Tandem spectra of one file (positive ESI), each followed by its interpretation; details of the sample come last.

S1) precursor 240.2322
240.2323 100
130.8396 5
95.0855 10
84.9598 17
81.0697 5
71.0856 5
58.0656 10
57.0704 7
Best ion formula, uncertain: C15H30NO+. Eluted at 0.1 min.
Candidates for C15H31NO2 [M+H-H2O]+, with the chance of each: 0.30 Lauric isopropanolamide, CCCCCCCCCCCC(=O)NCC(C)O; 0.70 something else
Fragment ions: m/z 240.2323 C15H30NO+ (precursor); m/z 95.0855 C7H11+; m/z 81.0697 C6H9+; m/z 71.0856 C5H11+; m/z 58.0656 C3H8N+; m/z 57.0704 C4H9+

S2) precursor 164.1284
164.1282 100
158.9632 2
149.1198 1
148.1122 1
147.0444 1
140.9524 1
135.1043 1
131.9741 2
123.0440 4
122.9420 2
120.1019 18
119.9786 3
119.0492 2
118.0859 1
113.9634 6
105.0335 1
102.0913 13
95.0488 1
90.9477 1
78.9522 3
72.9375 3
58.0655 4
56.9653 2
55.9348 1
Likely formula C7H17NO3 ([M+H]+, ion C7H18NO3+). Eluted at 0.1 min.
Fragment ions: m/z 164.1282 C7H18NO3+ (precursor); m/z 120.1019 C5H14NO2+ (loss of C2H4O); m/z 118.0859 C5H12NO2+ (loss of C2H6O); m/z 102.0913 C5H12NO+ (loss of C2H6O2); m/z 58.0655 C3H8N+

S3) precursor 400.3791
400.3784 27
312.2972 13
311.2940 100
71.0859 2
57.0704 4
Likely formula C24H50NO3 ([M]+, ion C24H50NO3+). Eluted at 2.0 min.
Candidates for C24H50NO3 [M]+, with the chance of each: 0.49 2-hydroxyethyl-dimethyl-(2-octadecanoyloxyethyl)azanium, CCCCCCCCCCCCCCCCCC(=O)OCC[N+](C)(C)CCO; 0.51 something else
Fragment ions: m/z 400.3784 C24H50NO3+ (precursor); m/z 311.2940 C20H39O2+ (loss of C4H11NO)

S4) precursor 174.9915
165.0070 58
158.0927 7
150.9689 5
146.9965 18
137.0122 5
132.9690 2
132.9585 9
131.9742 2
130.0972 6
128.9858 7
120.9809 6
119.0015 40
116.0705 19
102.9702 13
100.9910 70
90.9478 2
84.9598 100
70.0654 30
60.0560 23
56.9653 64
Reads as calcium adduct ion (CaC4H7O5+). Eluted at 0.1 min.

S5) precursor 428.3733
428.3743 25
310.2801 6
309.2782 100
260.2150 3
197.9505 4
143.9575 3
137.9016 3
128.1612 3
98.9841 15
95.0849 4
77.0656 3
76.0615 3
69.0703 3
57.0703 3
Candidate ion formulas, none certain: C25H50NO4+ (45% of fragment height). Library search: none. Eluted at 0.2 min.

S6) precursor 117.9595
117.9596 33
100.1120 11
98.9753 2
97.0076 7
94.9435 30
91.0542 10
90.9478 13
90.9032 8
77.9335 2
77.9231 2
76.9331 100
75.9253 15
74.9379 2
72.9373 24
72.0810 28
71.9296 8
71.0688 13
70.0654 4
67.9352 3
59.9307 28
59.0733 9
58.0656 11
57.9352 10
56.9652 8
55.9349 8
Reads as inorganic or metal-containing ion. Eluted at 0.1 min.

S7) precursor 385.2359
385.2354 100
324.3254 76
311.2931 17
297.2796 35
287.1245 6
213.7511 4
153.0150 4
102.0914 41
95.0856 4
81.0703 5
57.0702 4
No confident formula. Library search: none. Eluted at 2.0 min.

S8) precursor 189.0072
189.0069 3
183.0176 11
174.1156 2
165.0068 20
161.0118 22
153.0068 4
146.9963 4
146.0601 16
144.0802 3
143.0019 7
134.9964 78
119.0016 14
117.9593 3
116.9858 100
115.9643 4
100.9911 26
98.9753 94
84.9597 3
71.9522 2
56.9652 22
Reads as calcium adduct ion (CaC5H9O5+). Eluted at 0.1 min.

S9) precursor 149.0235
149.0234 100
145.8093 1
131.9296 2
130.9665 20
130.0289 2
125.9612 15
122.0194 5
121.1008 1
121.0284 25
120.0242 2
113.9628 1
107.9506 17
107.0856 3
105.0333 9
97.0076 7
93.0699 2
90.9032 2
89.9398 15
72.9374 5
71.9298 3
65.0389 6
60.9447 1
Reads as inorganic or metal-containing ion. Eluted at 1.9 min.

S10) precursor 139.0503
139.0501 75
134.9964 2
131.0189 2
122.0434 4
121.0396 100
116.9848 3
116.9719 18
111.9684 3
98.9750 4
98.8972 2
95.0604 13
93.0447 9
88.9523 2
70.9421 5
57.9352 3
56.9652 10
Best ion formula, uncertain: C6H7N2O2+. This ion alone may not settle the call. Eluted at 0.1 min.
Fragment ions: m/z 139.0501 C6H7N2O2+ (precursor); m/z 121.0396 C6H5N2O+ (loss of H2O); m/z 95.0604 C5H7N2+ (loss of CO2); m/z 93.0447 C5H5N2+ (loss of CH2O2)

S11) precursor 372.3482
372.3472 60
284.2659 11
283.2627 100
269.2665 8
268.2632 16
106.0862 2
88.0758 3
[M]+ of C22H46NO3; a weak lead is 2-hexadecanoyloxyethyl-(2-hydroxyethyl)-dimethylazanium, CCCCCCCCCCCCCCCC(=O)OCC[N+](C)(C)CCO or something close to it. Eluted at 0.1 min.
Candidates for C22H46NO3 [M]+, with the chance of each: 0.46 2-hexadecanoyloxyethyl-(2-hydroxyethyl)-dimethylazanium, CCCCCCCCCCCCCCCC(=O)OCC[N+](C)(C)CCO; 0.54 something else
Fragment ions: m/z 372.3472 C22H46NO3+ (precursor); m/z 283.2627 C18H35O2+ (loss of C4H11NO); m/z 268.2632 C17H34NO+

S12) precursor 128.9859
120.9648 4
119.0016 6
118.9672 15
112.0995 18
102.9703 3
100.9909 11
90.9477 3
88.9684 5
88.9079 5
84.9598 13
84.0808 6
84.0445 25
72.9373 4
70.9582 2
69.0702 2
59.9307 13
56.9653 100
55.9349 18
Reads as inorganic or metal-containing ion. Eluted at 0.1 min.

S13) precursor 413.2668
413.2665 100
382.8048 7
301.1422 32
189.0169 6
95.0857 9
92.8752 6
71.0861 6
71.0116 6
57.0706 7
[M+Na]+ of C24H38O4; a weak lead is Diisooctyl phthalate, CC(C)CCCCCOC(=O)c1ccccc1C(=O)OCCCCCC(C)C or something close to it. Class: Benzene and substituted derivatives. Eluted at 2.0 min.
Candidates for C24H38O4 [M+Na]+, with the chance of each: 0.30 Dioctyl Phthalate, CCCCCCCCOC(=O)c1ccccc1C(=O)OCCCCCCCC; 0.15 Diisooctyl phthalate, CC(C)CCCCCOC(=O)c1ccccc1C(=O)OCCCCCC(C)C; 0.05 CCCCCCC(C)OC(=O)c1ccccc1C(=O)OC(C)CCCCCC; 0.50 something else
Fragment ions: m/z 413.2665 C24H38NaO4+ (precursor); m/z 301.1422 C16H22NaO4+; m/z 95.0857 C7H11+; m/z 71.0861 C5H11+; m/z 57.0706 C4H9+

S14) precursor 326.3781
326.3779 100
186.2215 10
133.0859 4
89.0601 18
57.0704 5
The ion is C22H48N+. Eluted at 1.9 min.

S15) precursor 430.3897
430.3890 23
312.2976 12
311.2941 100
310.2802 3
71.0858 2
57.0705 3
[M]+ of C25H52NO4; a weak lead is bis(2-hydroxyethyl)-methyl-(2-octadecanoyloxyethyl)azanium, CCCCCCCCCCCCCCCCCC(=O)OCC[N+](C)(CCO)CCO or something close to it. Eluted at 2.0 min.
Candidates, with the chance of each: 0.37 bis(2-hydroxyethyl)-methyl-(2-octadecanoyloxyethyl)azanium, CCCCCCCCCCCCCCCCCC(=O)OCC[N+](C)(CCO)CCO as [M]+; 0.04 2-(2-prop-2-enoxyethoxy)ethyl octadecanoate, C=CCOCCOCCOC(=O)CCCCCCCCCCCCCCCCC as [M+NH4]+; 0.03 2-[2-[2-(methylamino)ethoxy]ethoxy]ethyl octadecanoate, CCCCCCCCCCCCCCCCCC(=O)OCCOCCOCCNC as [M+H]+; 0.56 something else
Fragment ions: m/z 430.3890 C25H52NO4+ (precursor); m/z 311.2941 C20H39O2+

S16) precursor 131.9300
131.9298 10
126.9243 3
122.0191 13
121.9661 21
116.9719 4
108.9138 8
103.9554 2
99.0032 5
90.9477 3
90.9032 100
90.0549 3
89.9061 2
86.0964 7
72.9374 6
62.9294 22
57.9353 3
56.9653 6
Reads as iron adduct ion (FeC2H3NCl+). Eluted at 0.1 min.

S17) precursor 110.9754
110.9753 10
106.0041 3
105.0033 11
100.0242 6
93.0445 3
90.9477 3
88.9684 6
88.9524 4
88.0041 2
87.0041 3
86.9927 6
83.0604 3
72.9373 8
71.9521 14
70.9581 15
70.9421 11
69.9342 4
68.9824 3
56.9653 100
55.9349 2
Reads as inorganic or metal-containing ion. Eluted at 0.1 min.

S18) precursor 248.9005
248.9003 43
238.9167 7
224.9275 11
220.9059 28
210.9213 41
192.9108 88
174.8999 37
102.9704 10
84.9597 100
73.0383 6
Reads as inorganic or metal-containing ion. Eluted at 0.2 min.

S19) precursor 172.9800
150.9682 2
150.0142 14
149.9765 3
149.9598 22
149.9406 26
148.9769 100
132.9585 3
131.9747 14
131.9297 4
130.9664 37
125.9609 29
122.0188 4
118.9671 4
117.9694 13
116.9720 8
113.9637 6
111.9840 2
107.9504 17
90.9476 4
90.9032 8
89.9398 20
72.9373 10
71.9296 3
Reads as inorganic or metal-containing ion. Eluted at 0.3 min.

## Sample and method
Instrument: Q Exactive
Method: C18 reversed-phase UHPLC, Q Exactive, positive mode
Run type: blank
Study: SEED - Rat Cecum
MassIVE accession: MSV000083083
